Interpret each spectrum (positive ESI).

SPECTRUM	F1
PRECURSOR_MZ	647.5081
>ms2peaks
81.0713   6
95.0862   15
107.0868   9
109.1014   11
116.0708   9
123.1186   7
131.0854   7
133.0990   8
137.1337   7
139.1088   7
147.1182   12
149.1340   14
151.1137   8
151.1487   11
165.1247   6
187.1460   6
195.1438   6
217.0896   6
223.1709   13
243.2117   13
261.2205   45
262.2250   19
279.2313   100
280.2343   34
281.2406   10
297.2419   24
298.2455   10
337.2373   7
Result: Ion formula probably C36H71O9+. Confidence 0.57. Observed at 188 s.
Peaks: 337.2373: C20H33O4+; 297.2419: C18H33O3+; 279.2313: C18H31O2+; 261.2205: C18H29O+; 243.2117: C18H27+; 223.1709: C14H23O2+; 151.1487: C11H19+; 147.1182: C11H15+; 137.1337: C10H17+; 131.0854: C10H11+; 109.1014: C8H13+; 107.0868: C8H11+; 95.0862: C7H11+

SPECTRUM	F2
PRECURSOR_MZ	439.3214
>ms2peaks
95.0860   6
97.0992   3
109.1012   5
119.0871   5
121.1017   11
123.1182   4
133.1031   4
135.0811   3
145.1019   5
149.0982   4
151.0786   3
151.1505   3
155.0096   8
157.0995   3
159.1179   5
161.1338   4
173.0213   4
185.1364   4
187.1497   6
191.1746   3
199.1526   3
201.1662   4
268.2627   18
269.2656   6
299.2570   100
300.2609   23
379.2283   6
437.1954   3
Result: Ion formula probably C29H43O3+. This ion alone may not settle the call. Confidence 0.70. Observed at 190 s.
Peaks: 299.2570: C18H35O3+; 187.1497: C14H19+; 159.1179: C12H15+; 145.1019: C11H13+; 123.1182: C9H15+; 121.1017: C9H13+; 109.1012: C8H13+; 95.0860: C7H11+

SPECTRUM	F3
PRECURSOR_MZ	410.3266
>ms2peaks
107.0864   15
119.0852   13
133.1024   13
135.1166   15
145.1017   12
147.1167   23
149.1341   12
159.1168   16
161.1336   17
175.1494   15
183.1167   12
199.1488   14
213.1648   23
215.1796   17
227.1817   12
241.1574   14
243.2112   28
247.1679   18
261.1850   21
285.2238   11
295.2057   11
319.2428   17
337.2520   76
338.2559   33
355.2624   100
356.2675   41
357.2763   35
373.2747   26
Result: Composition C24H44NO4+; not identified further. Some main peaks are unassigned, so the spectrum may be mixed. Observed at 195 s.

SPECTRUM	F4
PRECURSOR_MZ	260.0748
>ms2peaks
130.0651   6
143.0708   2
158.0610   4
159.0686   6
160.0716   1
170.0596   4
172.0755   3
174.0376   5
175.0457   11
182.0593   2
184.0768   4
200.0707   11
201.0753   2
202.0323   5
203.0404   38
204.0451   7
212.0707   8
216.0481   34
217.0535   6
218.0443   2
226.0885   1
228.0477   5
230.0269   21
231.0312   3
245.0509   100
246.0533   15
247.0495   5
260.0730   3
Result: Likely formula C14H13NO2S ([M+H]+, ion C14H14NO2S+). Confidence 0.88. Observed at 196 s.
Peaks: 260.0730: C14H14NO2S+ precursor; 245.0509: C13H11NO2S+•; 230.0269: C12H8NO2S+ loss of C2H6; 228.0477: C13H10NOS+ loss of CH4O; 216.0481: C12H10NOS+ loss of C2H4O; 212.0707: C13H10NO2+ loss of CH4S; 203.0404: C11H9NOS+•; 202.0323: C11H8NOS+ loss of C3H6O; 200.0707: C12H10NO2+ loss of C2H4S; 184.0768: C12H10NO+ loss of C2H4OS; 175.0457: C10H9NS+•; 174.0376: C10H8NS+ loss of C4H6O2; 158.0610: C10H8NO+; 130.0651: C9H8N+

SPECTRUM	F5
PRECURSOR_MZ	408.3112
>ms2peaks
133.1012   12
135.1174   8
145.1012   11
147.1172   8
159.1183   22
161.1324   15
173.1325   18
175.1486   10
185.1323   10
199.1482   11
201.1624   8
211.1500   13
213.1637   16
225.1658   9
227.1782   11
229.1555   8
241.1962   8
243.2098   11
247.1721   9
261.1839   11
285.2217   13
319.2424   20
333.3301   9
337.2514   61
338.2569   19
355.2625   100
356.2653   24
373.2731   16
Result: Tentatively 7alpha-hydroxy-3-oxo-5beta-cholan-24-oate, CC(CCC(=O)O)C1CCC2C3C(O)CC4CC(=O)CCC4(C)C3CCC12C or a related isomer (C24H38O4, [M+NH4]+). Class: Steroids and steroid derivatives. Confidence 0.65. Observed at 197 s.
Possible structures for C24H38O4 [M+NH4]+ (probability): 39% 7alpha-hydroxy-3-oxo-5beta-cholan-24-oate, CC(CCC(=O)O)C1CCC2C3C(O)CC4CC(=O)CCC4(C)C3CCC12C; 24% 12alpha-hydroxy-3-oxo-5beta-cholan-24-oate, CC(CCC(=O)O)C1CCC2C3CCC4CC(=O)CCC4(C)C3CC(O)C12C; 6% 3beta-Hydroxy-11-oxo-5beta-cholan-24-oic Acid, CC(CCC(=O)O)C1CCC2C3CCC4CC(O)CCC4(C)C3C(=O)CC12C; 5% CC(CCC(=O)O)C1CCC2C3CC(=O)C4CC(O)CCC4(C)C3CCC12C; 26% something else
Peaks: 373.2731: C24H37O3+ loss of H2O + NH3; 355.2625: C24H35O2+ loss of 2 H2O + NH3; 337.2514: C24H33O+ loss of H9NO3; 319.2424: C24H31+ loss of H11NO4; 261.1839: C17H25O2+; 243.2098: C18H27+; 213.1637: C16H21+; 211.1500: C16H19+; 199.1482: C15H19+; 185.1323: C14H17+; 175.1486: C13H19+; 173.1325: C13H17+; 161.1324: C12H17+; 159.1183: C12H15+; 147.1172: C11H15+; 145.1012: C11H13+; 135.1174: C10H15+; 133.1012: C10H13+

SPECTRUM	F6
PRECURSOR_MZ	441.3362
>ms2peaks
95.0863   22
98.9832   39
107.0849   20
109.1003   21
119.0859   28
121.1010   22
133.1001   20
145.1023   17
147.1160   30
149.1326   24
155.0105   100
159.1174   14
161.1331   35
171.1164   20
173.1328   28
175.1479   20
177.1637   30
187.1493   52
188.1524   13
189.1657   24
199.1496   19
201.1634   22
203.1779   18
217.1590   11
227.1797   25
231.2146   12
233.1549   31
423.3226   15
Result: Ion formula probably C29H45O3+. Confidence 0.69. Observed at 198 s.
Peaks: 233.1549: C15H21O2+; 227.1797: C17H23+; 217.1590: C15H21O+; 201.1634: C15H21+; 199.1496: C15H19+; 187.1493: C14H19+; 177.1637: C13H21+; 175.1479: C13H19+; 173.1328: C13H17+; 171.1164: C13H15+; 161.1331: C12H17+; 159.1174: C12H15+; 149.1326: C11H17+; 147.1160: C11H15+; 145.1023: C11H13+; 121.1010: C9H13+; 119.0859: C9H11+; 109.1003: C8H13+; 107.0849: C8H11+; 95.0863: C7H11+

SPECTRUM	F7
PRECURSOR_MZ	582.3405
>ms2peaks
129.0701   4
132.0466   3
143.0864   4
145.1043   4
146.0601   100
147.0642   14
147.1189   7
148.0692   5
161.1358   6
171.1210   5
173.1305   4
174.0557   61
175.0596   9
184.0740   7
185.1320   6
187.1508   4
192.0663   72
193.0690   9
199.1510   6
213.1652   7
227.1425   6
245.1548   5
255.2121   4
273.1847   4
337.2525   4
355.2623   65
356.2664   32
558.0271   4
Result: Likely formula C34H47NO7 ([M+H]+, ion C34H48NO7+). Class: Steroids and steroid derivatives. This scan alone may not settle the call. Confidence 0.90. Observed at 200 s.
Possible structures for C34H47NO7 [M+H]+ (probability): 13% CC(CCC(=O)O)C1CCC2C3C(O)CC4CC(OC(=O)CC5C(=O)Nc6ccccc65)CCC4(C)C3CC(O)C12C (in silico); 87% something else
Peaks: 355.2623: C24H35O2+; 273.1847: C18H25O2+; 255.2121: C19H27+; 245.1548: C16H21O2+; 227.1425: C16H19O+; 213.1652: C16H21+; 192.0663: C10H10NO3+; 185.1320: C14H17+; 174.0557: C10H8NO2+; 146.0601: C9H8NO+

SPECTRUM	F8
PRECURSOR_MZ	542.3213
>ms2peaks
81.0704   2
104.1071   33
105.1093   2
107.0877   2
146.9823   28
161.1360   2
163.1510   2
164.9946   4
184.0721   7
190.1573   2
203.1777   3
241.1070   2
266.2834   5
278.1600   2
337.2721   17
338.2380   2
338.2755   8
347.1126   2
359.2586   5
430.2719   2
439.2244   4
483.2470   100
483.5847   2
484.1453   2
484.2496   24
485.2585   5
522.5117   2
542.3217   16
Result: Likely formula C26H50NO7P ([M+Na]+, ion C26H50NNaO7P+). Class: Glycerophospholipids. Confidence 0.97. Observed at 204 s.
Peaks: 542.3217: C26H50NNaO7P+ precursor; 483.2470: C23H41NaO7P+ loss of C3H9N; 266.2834: C18H36N+; 146.9823: C2H5NaO4P+; 104.1071: C5H14NO+

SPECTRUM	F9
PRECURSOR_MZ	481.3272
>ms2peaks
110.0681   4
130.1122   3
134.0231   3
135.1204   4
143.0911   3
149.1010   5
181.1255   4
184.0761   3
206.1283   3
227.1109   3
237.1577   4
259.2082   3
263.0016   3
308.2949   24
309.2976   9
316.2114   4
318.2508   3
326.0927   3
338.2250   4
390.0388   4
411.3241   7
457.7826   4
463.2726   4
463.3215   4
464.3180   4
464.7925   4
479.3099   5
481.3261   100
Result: Ion formula probably C29H46NaO4+. This ion alone may not settle the call. Observed at 213 s.

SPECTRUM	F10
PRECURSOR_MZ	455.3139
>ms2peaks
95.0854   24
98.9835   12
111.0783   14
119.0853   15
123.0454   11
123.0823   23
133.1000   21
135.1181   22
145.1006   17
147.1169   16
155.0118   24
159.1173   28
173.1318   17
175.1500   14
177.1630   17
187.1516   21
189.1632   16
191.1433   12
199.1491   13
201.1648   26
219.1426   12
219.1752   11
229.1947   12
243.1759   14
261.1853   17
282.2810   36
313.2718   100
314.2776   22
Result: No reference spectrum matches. No confident formula. By mass alone: 159.1173 C12H15+, 147.1169 C11H15+, 135.1181 C10H15+, 123.0454 C7H7O2+, 119.0853 C9H11+, 95.0854 C7H11+. Observed at 213 s.

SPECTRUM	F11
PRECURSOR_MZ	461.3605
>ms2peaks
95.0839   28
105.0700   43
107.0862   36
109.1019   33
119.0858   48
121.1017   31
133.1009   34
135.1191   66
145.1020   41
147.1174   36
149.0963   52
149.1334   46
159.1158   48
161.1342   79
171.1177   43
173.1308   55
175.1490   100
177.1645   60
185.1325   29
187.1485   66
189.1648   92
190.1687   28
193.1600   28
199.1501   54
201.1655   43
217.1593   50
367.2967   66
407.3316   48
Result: Likely formula C29H48O4 ([M+H]+, ion C29H49O4+). Confidence 0.75. Observed at 214 s.
Peaks: 407.3316: C29H43O+ loss of 3 H2O; 217.1593: C15H21O+; 201.1655: C15H21+; 193.1600: C13H21O+; 189.1648: C14H21+; 187.1485: C14H19+; 185.1325: C14H17+; 177.1645: C13H21+; 175.1490: C13H19+; 171.1177: C13H15+; 149.1334: C11H17+; 149.0963: C10H13O+; 147.1174: C11H15+; 145.1020: C11H13+; 133.1009: C10H13+; 121.1017: C9H13+; 119.0858: C9H11+; 109.1019: C8H13+; 107.0862: C8H11+; 105.0700: C8H9+

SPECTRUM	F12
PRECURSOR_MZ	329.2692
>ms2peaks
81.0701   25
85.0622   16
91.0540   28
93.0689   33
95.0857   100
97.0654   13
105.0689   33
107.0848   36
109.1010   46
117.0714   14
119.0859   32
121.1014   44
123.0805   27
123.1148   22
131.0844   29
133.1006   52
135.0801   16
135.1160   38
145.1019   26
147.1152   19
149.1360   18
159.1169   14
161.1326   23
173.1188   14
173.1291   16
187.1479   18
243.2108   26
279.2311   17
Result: Composition C19H37O4+; not identified further. This scan alone may not settle the call. Confidence 0.92. Observed at 220 s.
Peaks: 279.2311: C18H31O2+ loss of CH6O2; 243.2108: C18H27+ loss of CH10O4; 173.1188: C9H17O3+; 161.1326: C12H17+; 159.1169: C12H15+; 145.1019: C11H13+; 135.1160: C10H15+; 135.0801: C9H11O+; 133.1006: C10H13+; 123.0805: C8H11O+; 121.1014: C9H13+; 119.0859: C9H11+; 109.1010: C8H13+; 107.0848: C8H11+; 105.0689: C8H9+; 97.0654: C6H9O+; 95.0857: C7H11+; 93.0689: C7H9+; 91.0540: C7H7+; 81.0701: C6H9+

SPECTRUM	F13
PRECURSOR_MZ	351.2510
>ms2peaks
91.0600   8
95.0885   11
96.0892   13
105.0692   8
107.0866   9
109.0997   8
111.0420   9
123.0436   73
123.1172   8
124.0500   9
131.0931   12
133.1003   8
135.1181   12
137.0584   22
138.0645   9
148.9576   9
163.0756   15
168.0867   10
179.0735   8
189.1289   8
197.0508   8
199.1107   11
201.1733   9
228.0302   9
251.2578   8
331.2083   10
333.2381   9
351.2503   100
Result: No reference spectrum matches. No confident formula. By mass alone: 135.1181 C10H15+, 123.1172 C9H15+, 107.0866 C8H11+. Observed at 222 s.

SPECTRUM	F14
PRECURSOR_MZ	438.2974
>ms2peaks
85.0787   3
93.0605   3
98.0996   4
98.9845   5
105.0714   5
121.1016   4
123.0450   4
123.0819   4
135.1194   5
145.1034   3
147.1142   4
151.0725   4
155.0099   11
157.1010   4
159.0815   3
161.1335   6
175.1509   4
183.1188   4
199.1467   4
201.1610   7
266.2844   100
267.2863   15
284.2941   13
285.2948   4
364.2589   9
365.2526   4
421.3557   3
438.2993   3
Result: Likely the lipid LPE O-16:1 (C21H44NO6P, [M+H]+). Confidence 0.74. Observed at 225 s.
Peaks: 438.2993: C21H45NO6P+ precursor; 364.2589: C18H39NO4P+ loss of C3H6O2; 284.2941: C18H38NO+; 266.2844: C18H36N+; 161.1335: C12H17+; 157.1010: C12H13+; 155.0099: C3H8O5P+; 123.0819: C8H11O+; 98.9845: H4O4P+

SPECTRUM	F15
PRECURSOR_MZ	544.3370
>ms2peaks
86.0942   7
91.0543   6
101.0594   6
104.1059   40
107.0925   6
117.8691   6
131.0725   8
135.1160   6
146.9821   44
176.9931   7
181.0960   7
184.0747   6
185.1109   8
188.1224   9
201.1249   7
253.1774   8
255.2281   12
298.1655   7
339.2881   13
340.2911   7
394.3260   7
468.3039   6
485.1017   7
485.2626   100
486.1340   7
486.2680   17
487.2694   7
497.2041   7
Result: Ion formula probably C26H52NNaO7P+. Class: Glycerophospholipids. Confidence 0.56. Observed at 229 s.
Peaks: 485.2626: C23H43NaO7P+ loss of C3H9N; 253.1774: C13H26NaO3+; 176.9931: C3H7NaO5P+; 146.9821: C2H5NaO4P+; 135.1160: C10H15+; 101.0594: C5H9O2+; 91.0543: C7H7+

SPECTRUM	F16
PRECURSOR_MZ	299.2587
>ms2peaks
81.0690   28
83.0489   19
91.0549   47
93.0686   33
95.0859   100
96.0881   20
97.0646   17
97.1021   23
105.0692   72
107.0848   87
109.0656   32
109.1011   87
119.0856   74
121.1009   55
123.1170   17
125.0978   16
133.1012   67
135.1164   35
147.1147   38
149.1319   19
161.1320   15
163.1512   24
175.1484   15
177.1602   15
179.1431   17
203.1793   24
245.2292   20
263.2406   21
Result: Composition C18H35O3+; not identified further. This scan alone may not settle the call. Confidence 0.91. Observed at 233 s.
Peaks: 203.1793: C15H23+ loss of C3H12O3; 161.1320: C12H17+; 149.1319: C11H17+; 135.1164: C10H15+; 133.1012: C10H13+; 123.1170: C9H15+; 121.1009: C9H13+; 119.0856: C9H11+; 109.1011: C8H13+; 109.0656: C7H9O+; 107.0848: C8H11+; 105.0692: C8H9+; 97.1021: C7H13+; 97.0646: C6H9O+; 95.0859: C7H11+; 91.0549: C7H7+; 83.0489: C5H7O+; 81.0690: C6H9+

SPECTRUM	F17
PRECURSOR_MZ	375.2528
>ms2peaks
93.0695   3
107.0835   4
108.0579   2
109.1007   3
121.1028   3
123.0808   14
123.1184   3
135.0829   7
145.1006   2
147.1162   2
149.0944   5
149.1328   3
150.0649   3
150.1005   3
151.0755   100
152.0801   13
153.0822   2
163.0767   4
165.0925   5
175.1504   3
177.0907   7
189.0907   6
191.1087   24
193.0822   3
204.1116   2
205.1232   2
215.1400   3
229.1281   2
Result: [M+H]+ of C23H34O4; best candidate, uncertain: CC(=CCCC1(C)CCc2cc(O)c(C)c(C)c2O1)CCCC(C)C(=O)O. Confidence 0.56. Observed at 237 s.
Possible structures for C23H34O4 [M+H]+ (probability): 56% CC(=CCCC1(C)CCc2cc(O)c(C)c(C)c2O1)CCCC(C)C(=O)O; 44% something else
Peaks: 189.0907: C12H13O2+; 177.0907: C11H13O2+; 165.0925: C10H13O2+; 163.0767: C10H11O2+; 151.0755: C9H11O2+; 123.0808: C8H11O+

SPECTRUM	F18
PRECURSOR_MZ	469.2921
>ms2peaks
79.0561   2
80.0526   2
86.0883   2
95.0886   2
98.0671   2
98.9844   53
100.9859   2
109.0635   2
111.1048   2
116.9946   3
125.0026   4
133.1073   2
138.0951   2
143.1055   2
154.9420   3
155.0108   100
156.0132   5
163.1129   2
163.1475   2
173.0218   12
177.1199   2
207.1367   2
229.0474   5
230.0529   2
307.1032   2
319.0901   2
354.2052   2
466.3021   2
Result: A weak lead: LPG O-16:1, C22H45O8P, [M+H]+. Confidence 0.67. Observed at 240 s.
Peaks: 229.0474: C6H14O7P+; 173.0218: C3H10O6P+; 155.0108: C3H8O5P+; 98.9844: H4O4P+

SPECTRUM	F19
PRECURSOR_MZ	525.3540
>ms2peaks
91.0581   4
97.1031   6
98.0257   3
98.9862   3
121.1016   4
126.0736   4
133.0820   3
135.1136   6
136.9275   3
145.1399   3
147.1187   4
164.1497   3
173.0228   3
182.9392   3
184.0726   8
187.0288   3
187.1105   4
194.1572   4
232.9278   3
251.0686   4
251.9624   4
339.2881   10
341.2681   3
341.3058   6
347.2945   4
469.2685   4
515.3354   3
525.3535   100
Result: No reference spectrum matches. No confident formula. By mass alone: 121.1016 C9H13+. Observed at 240 s.

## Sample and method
Species: Mus musculus
MS platform: impact
Study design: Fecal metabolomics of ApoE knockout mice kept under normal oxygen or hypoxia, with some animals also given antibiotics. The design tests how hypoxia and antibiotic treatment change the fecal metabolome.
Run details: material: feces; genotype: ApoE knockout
Dataset: ApoE-Knockout Mice Hypoxia Antibiotics
Keywords: Fecal, Mouse, Hypoxia
